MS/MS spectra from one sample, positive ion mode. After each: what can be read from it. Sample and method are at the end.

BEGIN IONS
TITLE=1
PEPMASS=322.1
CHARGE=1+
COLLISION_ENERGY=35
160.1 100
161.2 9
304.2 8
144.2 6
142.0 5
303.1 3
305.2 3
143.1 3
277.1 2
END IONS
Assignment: Ion formula probably C16H20NO6+. This spectrum alone may not be enough to confirm it. Eluted at 14.2 min.

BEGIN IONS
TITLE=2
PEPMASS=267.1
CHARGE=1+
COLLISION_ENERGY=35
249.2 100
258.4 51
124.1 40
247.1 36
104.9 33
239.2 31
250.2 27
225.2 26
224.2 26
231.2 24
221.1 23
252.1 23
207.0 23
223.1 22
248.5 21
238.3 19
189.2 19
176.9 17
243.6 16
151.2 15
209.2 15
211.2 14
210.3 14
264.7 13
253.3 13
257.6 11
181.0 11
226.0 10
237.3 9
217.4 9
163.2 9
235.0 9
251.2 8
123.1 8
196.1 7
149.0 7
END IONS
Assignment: Ion formula probably C11H23O7+. This spectrum alone may not be enough to confirm it. Eluted at 14.2 min.

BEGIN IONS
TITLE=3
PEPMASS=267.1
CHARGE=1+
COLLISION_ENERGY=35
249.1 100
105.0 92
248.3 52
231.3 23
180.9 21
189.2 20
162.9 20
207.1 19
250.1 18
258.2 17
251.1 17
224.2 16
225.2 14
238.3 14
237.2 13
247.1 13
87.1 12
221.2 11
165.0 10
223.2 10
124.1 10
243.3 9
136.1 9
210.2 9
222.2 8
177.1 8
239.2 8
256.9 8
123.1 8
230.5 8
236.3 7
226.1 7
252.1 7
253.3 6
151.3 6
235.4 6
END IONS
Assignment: Ion formula probably C11H23O7+. This spectrum alone may not be enough to confirm it. Eluted at 14.2 min.

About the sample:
Listed for the study as a whole: Medicago truncatula, blank sample
Mass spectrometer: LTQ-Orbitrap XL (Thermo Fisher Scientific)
This injection: treatment: Unlabeled; organism: Medicago truncatula; tissue: shoot; cultivar: Jemalong A17
Study: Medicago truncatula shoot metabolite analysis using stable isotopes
